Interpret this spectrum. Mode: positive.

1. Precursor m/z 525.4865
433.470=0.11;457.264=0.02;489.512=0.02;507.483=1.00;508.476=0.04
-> Ion formula probably C33H65O4+. RT = 880 s

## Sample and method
Source given for the study: soil microbial community
Mass spectrometer: LTQ Orbitrap Velos Pro
Material: arid grassland soil
Method: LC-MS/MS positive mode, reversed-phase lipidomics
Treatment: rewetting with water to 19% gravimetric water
Time: 10 min after wet-up
Study: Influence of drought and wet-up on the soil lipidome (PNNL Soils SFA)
Keywords: soil lipidomics, drought, wet-up
